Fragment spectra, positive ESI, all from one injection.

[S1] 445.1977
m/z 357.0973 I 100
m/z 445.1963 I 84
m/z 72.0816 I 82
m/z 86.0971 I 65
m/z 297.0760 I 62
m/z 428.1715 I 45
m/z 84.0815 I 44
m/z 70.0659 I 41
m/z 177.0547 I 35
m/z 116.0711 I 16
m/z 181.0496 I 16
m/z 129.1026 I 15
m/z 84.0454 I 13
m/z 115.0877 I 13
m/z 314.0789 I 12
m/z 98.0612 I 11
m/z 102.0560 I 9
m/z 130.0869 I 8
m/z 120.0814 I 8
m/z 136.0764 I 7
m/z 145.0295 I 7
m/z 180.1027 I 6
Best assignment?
Losses from the precursor: NH3 to 428.1715. Tentative formulas, best first: C23H29N2O7+ (score 0.80, explains 90%). If C23H29N2O7+: main product ions: 428.1715 C23H26NO7+, 357.0973 C19H17O7+, 297.0760 C17H13O5+, 181.0496 C9H9O4+, 180.1027 C10H14NO2+, 177.0547 C10H9O3+, 145.0295 C9H5O2+, 136.0764 C8H10NO+, 130.0869 C6H12NO2+, 129.1026 C6H13N2O+, 120.0814 C8H10N+, 116.0711 C5H10NO2+, 115.0877 C5H11N2O+, 102.0560 C4H8NO2+, 98.0612 C5H8NO+, 86.0971 C5H12N+, 84.0815 C5H10N+, 84.0454 C4H6NO+, 72.0816 C4H10N+, 70.0659 C4H8N+. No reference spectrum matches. Elutes at 2.6 min.

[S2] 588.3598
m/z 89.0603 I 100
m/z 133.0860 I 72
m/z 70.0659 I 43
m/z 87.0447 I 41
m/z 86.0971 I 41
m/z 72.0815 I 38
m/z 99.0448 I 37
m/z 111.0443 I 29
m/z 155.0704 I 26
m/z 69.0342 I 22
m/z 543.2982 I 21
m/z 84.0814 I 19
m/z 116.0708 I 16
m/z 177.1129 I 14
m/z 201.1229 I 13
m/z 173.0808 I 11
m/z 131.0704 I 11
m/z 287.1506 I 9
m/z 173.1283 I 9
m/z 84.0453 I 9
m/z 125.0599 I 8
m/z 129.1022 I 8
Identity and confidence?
Tentative formulas, best first: C26H54NO13+ (score 0.77, explains 89%). If C26H54NO13+: fragment formulas: 287.1506 C14H23O6+, 177.1129 C8H17O4+, 173.0808 C8H13O4+, 155.0704 C8H11O3+, 133.0860 C6H13O3+, 131.0704 C6H11O3+, 125.0599 C7H9O2+, 111.0443 C6H7O2+, 99.0448 C5H7O2+, 89.0603 C4H9O2+, 87.0447 C4H7O2+, 69.0342 C4H5O+. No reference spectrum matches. Elutes at 2.6 min.

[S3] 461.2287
m/z 72.0815 I 100 [C4H10N+]
m/z 461.2297 I 76 [C24H33N2O7+ (precursor)]
m/z 86.0970 I 56 [C5H12N+]
m/z 70.0659 I 55 [C4H8N+]
m/z 84.0814 I 28 [C5H10N+]
m/z 443.2171 I 26 [C24H31N2O6+ (H2O lost)]
m/z 398.1949 I 22
m/z 415.2239 I 18 [C23H31N2O5+ (CH2O2 lost)]
m/z 116.0711 I 16 [C5H10NO2+]
m/z 137.0601 I 16 [C8H9O2+]
m/z 426.1927 I 15 [C24H28NO6+ (H2O + NH3 lost)]
m/z 313.1073 I 14 [C18H17O5+ (C6H16N2O2 lost)]
m/z 120.0810 I 14 [C8H10N+]
m/z 327.1230 I 11 [C19H19O5+ (C5H14N2O2 lost)]
m/z 355.1186 I 10
m/z 129.1027 I 10 [C6H13N2O+]
m/z 219.0657 I 9 [C12H11O4+]
m/z 110.0718 I 9
m/z 285.1137 I 9 [C17H17O4+ (C7H16N2O3 lost)]
m/z 444.2019 I 9 [C24H30NO7+ (NH3 lost)]
m/z 136.0764 I 8 [C8H10NO+]
m/z 187.1089 I 8 [C8H15N2O3+]
What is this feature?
C24H33N2O7+; most likely C24H32N2O7 as [M+H]+. No structure assigned. This scan alone may not settle the call. Elutes at 2.6 min.

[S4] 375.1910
m/z 86.0971 I 100 [C5H12N+]
m/z 84.0814 I 89 [C5H10N+]
m/z 375.1935 I 57 [C20H27N2O5+ (precursor)]
m/z 70.0658 I 45 [C4H8N+]
m/z 315.1711 I 26 [C18H23N2O3+ (C2H4O2 lost)]
m/z 130.0867 I 26 [C6H12NO2+]
m/z 132.1023 I 26 [C6H14NO2+]
m/z 120.0810 I 25 [C8H10N+]
m/z 72.0815 I 24 [C4H10N+]
m/z 312.1621 I 24
m/z 116.0709 I 21 [C5H10NO2+]
m/z 129.1026 I 18 [C6H13N2O+]
m/z 252.1386 I 18 [C17H18NO+ (C3H9NO4 lost)]
m/z 339.1710 I 16 [C20H23N2O3+ (2 H2O lost)]
m/z 216.1425 I 14
m/z 215.1393 I 14 [C10H19N2O3+ (C10H8O2 lost)]
m/z 210.0915 I 14 [C14H12NO+ (C6H15NO4 lost)]
m/z 168.0806 I 13 [C12H10N+]
m/z 87.1004 I 13
m/z 187.0865 I 12 [C11H11N2O+ (C9H16O4 lost)]
m/z 297.1602 I 11 [C18H21N2O2+ (C2H6O3 lost)]
m/z 198.1324 I 10
What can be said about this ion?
C20H27N2O5+; most likely C20H26N2O5 as [M+H]+. No structure assigned. This scan alone may not settle the call. Elutes at 2.5 min.

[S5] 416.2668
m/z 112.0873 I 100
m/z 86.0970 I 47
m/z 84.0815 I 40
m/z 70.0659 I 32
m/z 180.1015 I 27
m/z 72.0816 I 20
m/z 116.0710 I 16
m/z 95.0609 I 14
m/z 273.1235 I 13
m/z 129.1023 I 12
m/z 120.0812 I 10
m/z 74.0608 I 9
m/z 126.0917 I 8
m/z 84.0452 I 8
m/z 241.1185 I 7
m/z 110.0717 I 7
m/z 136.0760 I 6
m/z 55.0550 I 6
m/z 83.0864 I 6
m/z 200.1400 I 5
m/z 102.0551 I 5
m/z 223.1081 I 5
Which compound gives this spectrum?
By mass alone: 136.0760 C8H10NO+, 126.0917 C7H12NO+, 120.0812 C8H10N+, 116.0710 C5H10NO2+, 112.0873 C5H10N3+, 110.0717 C5H8N3+, 102.0551 C4H8NO2+, 95.0609 C5H7N2+, 86.0970 C5H12N+, 84.0815 C5H10N+, 84.0452 C4H6NO+, 83.0864 C6H11+, 74.0608 C3H8NO+, 72.0816 C4H10N+, 70.0659 C4H8N+, 55.0550 C4H7+. Commonly read as 86.0970 (leucine or isoleucine immonium), 84.0815 (lysine or pipecolate immonium), 70.0659 (proline immonium), though other structures fit. No confident formula. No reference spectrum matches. Elutes at 2.6 min.

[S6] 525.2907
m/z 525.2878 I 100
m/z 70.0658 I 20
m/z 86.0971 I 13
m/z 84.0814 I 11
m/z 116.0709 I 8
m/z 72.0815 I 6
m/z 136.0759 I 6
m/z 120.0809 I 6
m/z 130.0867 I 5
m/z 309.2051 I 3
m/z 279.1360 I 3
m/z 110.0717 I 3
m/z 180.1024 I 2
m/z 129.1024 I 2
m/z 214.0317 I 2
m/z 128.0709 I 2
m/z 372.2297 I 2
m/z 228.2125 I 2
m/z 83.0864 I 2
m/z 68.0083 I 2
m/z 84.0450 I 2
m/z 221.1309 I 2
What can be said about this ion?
By mass alone: 136.0759 C8H10NO+, 130.0867 C6H12NO2+, 129.1024 C6H13N2O+, 128.0709 C6H10NO2+, 120.0809 C8H10N+, 116.0709 C5H10NO2+, 86.0971 C5H12N+, 84.0814 C5H10N+, 84.0450 C4H6NO+, 83.0864 C6H11+, 72.0815 C4H10N+, 70.0658 C4H8N+. Commonly read as 136.0759 (tyrosine immonium), 120.0809 (phenylalanine immonium), 86.0971 (leucine or isoleucine immonium), though other structures fit. No confident formula. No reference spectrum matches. Elutes at 2.7 min.

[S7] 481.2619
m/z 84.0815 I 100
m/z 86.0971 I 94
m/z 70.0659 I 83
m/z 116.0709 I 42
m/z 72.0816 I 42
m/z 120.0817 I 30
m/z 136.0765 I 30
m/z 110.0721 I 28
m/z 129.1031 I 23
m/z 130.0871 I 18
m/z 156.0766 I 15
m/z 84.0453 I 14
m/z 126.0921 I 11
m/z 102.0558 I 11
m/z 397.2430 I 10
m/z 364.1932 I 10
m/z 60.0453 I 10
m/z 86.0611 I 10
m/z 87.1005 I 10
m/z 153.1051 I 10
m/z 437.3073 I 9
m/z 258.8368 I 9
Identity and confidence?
By mass alone: 156.0766 C6H10N3O2+, 136.0765 C8H10NO+, 130.0871 C6H12NO2+, 129.1031 C6H13N2O+, 126.0921 C7H12NO+, 120.0817 C8H10N+, 116.0709 C5H10NO2+, 102.0558 C4H8NO2+, 86.0971 C5H12N+, 84.0815 C5H10N+, 84.0453 C4H6NO+, 72.0816 C4H10N+, 70.0659 C4H8N+, 60.0453 C2H6NO+. Commonly read as 136.0765 (tyrosine immonium), 120.0817 (phenylalanine immonium), 86.0971 (leucine or isoleucine immonium), though other structures fit. No confident formula. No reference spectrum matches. Elutes at 2.6 min.

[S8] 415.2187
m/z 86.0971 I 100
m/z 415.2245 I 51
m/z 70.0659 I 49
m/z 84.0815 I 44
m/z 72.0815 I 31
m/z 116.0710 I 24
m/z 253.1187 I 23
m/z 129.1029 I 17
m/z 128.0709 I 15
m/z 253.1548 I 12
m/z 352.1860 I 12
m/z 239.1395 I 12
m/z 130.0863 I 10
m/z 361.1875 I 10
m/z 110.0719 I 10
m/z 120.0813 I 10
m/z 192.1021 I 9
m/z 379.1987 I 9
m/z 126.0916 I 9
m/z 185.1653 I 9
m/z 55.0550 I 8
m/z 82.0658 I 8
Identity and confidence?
Losses from the precursor: 3 H2O to 361.1875. By mass alone: 129.1029 C6H13N2O+, 128.0709 C6H10NO2+, 126.0916 C7H12NO+, 120.0813 C8H10N+, 116.0710 C5H10NO2+, 86.0971 C5H12N+, 84.0815 C5H10N+, 82.0658 C5H8N+, 72.0815 C4H10N+, 70.0659 C4H8N+, 55.0550 C4H7+. Commonly read as 86.0971 (leucine or isoleucine immonium), 84.0815 (lysine or pipecolate immonium), 70.0659 (proline immonium), though other structures fit. Tentative formulas, best first: C18H31N4O7+ (score 0.47, explains 100%). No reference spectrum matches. Elutes at 2.6 min.

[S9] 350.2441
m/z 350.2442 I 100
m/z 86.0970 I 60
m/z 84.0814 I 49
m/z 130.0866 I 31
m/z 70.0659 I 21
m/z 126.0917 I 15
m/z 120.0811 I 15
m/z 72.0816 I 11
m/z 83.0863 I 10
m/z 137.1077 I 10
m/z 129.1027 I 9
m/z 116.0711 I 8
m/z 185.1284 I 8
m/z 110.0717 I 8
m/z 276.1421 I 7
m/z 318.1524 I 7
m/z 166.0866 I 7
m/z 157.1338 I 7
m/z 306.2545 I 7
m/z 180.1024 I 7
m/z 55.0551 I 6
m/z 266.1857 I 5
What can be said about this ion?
Losses from the precursor: CO2 to 306.2545. Tentative formulas, best first: C19H32N3O3+ (score 0.72, explains 93%). The first would be C19H31N3O3 as [M+H]+. If C19H32N3O3+: peaks explained: 306.2545 C18H32N3O+, 266.1857 C14H24N3O2+, 185.1284 C9H17N2O2+, 180.1024 C10H14NO2+, 166.0866 C9H12NO2+, 157.1338 C8H17N2O+, 137.1077 C8H13N2+, 130.0866 C6H12NO2+, 129.1027 C6H13N2O+, 126.0917 C7H12NO+, 120.0811 C8H10N+, 116.0711 C5H10NO2+, 110.0717 C5H8N3+, 86.0970 C5H12N+, 84.0814 C5H10N+, 83.0863 C6H11+, 72.0816 C4H10N+, 70.0659 C4H8N+, 55.0551 C4H7+. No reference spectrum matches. Elutes at 2.6 min.

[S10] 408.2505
m/z 86.0970 I 100 [C5H12N+]
m/z 408.2522 I 47 [C21H34N3O5+ (precursor)]
m/z 84.0815 I 34 [C5H10N+]
m/z 70.0658 I 29 [C4H8N+]
m/z 199.1806 I 25 [C11H23N2O+]
m/z 129.1024 I 20 [C6H13N2O+]
m/z 72.0816 I 19 [C4H10N+]
m/z 116.0709 I 15 [C5H10NO2+]
m/z 227.1758 I 10 [C12H23N2O2+ (C9H11NO3 lost)]
m/z 120.0808 I 9 [C8H10N+]
m/z 227.1397 I 8 [C11H19N2O3+ (C10H15NO2 lost)]
m/z 363.2272 I 8 [C20H31N2O4+ (CH3NO lost)]
m/z 136.0759 I 8 [C8H10NO+]
m/z 110.0716 I 7 [C5H8N3+]
m/z 130.0863 I 7 [C6H12NO2+]
m/z 84.0449 I 6 [C4H6NO+]
m/z 102.0552 I 4 [C4H8NO2+]
m/z 156.0768 I 4
m/z 56.0502 I 4
m/z 87.0560 I 3
m/z 126.0917 I 3
m/z 74.0609 I 3
Best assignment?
[M+H]+ of C21H33N3O5; a weak lead is Leu-Ile-Tyr, CCC(C)C(NC(=O)C(N)CC(C)C)C(=O)NC(Cc1ccc(O)cc1)C(=O)O or something close to it. Class: Polypeptides. Elutes at 2.5 min.
Chance of each structure for C21H33N3O5 [M+H]+: Leu-Ile-Tyr, CCC(C)C(NC(=O)C(N)CC(C)C)C(=O)NC(Cc1ccc(O)cc1)C(=O)O (0.05); Leu-Leu-Tyr, CC(C)CC(N)C(=O)NC(CC(C)C)C(=O)NC(Cc1ccc(O)cc1)C(=O)O (0.05); Ile-Ile-Tyr, CCC(C)C(N)C(=O)NC(C(=O)NC(Cc1ccc(O)cc1)C(=O)O)C(C)CC (0.03); Ile-Leu-Tyr, CCC(C)C(N)C(=O)NC(CC(C)C)C(=O)NC(Cc1ccc(O)cc1)C(=O)O (0.03); none of these (0.84)

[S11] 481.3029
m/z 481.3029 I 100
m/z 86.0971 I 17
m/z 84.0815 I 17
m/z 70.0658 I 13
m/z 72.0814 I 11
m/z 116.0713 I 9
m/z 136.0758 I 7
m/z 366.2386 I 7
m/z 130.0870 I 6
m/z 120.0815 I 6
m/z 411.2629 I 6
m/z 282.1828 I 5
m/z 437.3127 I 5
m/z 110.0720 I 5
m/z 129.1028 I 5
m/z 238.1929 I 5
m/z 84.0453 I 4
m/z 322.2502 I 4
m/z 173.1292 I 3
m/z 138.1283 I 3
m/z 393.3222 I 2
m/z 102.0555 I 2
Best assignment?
Losses from the precursor: CO2 to 437.3127. By mass alone: 138.1283 C9H16N+, 130.0870 C6H12NO2+, 129.1028 C6H13N2O+, 120.0815 C8H10N+, 116.0713 C5H10NO2+, 102.0555 C4H8NO2+, 86.0971 C5H12N+, 84.0815 C5H10N+, 84.0453 C4H6NO+, 72.0814 C4H10N+, 70.0658 C4H8N+. Commonly read as 120.0815 (phenylalanine immonium), 86.0971 (leucine or isoleucine immonium), 84.0815 (lysine or pipecolate immonium), though other structures fit. Tentative formulas, best first: C24H41N4O6+ (score 0.08, explains 100%). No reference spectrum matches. Elutes at 2.5 min.

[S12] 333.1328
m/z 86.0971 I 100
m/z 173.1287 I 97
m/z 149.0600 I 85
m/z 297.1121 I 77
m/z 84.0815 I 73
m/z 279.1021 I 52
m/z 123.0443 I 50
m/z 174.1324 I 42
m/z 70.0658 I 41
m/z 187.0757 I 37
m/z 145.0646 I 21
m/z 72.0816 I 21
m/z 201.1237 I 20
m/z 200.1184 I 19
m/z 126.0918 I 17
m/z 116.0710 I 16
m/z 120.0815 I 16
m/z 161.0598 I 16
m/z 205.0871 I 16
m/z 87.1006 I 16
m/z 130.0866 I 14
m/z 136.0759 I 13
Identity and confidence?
Losses from the precursor: 2 H2O to 297.1121, 3 H2O to 279.1021, C6H10O4 to 187.0757. By mass alone: 136.0759 C8H10NO+, 130.0866 C6H12NO2+, 126.0918 C7H12NO+, 123.0443 C7H7O2+, 120.0815 C8H10N+, 116.0710 C5H10NO2+, 86.0971 C5H12N+, 84.0815 C5H10N+, 72.0816 C4H10N+, 70.0658 C4H8N+. Commonly read as 120.0815 (phenylalanine immonium), 86.0971 (leucine or isoleucine immonium), 84.0815 (lysine or pipecolate immonium), though other structures fit. No confident formula. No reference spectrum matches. Elutes at 2.5 min.

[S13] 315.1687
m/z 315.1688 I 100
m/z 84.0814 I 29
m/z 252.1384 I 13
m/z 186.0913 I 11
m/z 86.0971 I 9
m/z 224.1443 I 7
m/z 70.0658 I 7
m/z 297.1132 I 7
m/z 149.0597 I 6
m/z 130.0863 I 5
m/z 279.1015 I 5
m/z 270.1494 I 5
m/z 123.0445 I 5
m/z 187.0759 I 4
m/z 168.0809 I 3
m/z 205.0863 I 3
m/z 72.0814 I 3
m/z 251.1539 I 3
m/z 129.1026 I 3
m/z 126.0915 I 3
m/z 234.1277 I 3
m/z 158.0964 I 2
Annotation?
By mass alone: 158.0964 C11H12N+, 129.1026 C6H13N2O+, 126.0915 C7H12NO+, 123.0445 C7H7O2+, 86.0971 C5H12N+, 84.0814 C5H10N+, 72.0814 C4H10N+, 70.0658 C4H8N+. Commonly read as 86.0971 (leucine or isoleucine immonium), 84.0814 (lysine or pipecolate immonium), 70.0658 (proline immonium), though other structures fit. No confident formula. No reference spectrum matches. Elutes at 2.5 min.

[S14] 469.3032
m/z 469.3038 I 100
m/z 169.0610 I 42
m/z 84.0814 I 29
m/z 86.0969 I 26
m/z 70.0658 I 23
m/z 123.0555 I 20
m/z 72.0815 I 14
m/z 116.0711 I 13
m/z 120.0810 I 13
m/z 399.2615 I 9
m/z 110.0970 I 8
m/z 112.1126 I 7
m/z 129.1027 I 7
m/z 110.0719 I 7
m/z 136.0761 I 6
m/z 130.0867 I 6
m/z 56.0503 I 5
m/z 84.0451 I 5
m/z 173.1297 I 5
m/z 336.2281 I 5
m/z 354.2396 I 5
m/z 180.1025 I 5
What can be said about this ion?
By mass alone: 169.0610 C7H9N2O3+, 136.0761 C8H10NO+, 130.0867 C6H12NO2+, 129.1027 C6H13N2O+, 123.0555 C6H7N2O+, 120.0810 C8H10N+, 116.0711 C5H10NO2+, 112.1126 C7H14N+, 110.0970 C7H12N+, 86.0969 C5H12N+, 84.0814 C5H10N+, 84.0451 C4H6NO+, 72.0815 C4H10N+, 70.0658 C4H8N+, 56.0503 C3H6N+. Commonly read as 120.0810 (phenylalanine immonium), 86.0969 (leucine or isoleucine immonium), 84.0814 (lysine or pipecolate immonium), though other structures fit. No confident formula. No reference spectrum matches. Elutes at 2.6 min.

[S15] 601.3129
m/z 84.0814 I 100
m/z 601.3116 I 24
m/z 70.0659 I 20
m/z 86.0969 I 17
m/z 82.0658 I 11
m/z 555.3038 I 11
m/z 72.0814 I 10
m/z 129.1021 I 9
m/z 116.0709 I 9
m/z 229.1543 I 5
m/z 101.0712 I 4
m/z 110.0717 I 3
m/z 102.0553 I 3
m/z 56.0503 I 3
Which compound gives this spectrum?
By mass alone: 116.0709 C5H10NO2+, 86.0969 C5H12N+, 84.0814 C5H10N+, 82.0658 C5H8N+, 72.0814 C4H10N+, 70.0659 C4H8N+. Commonly read as 86.0969 (leucine or isoleucine immonium), 84.0814 (lysine or pipecolate immonium), 70.0659 (proline immonium), though other structures fit. No confident formula. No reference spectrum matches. Elutes at 2.6 min.

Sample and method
Organism: Homo sapiens
Instrument: Q Exactive
Extract: methanol-water (1:1)
Treatment: anti-inflammatory diet
Time: visit T1
Method: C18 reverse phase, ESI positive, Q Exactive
Clinical group: rheumatoid arthritis
Material: feces
Dataset: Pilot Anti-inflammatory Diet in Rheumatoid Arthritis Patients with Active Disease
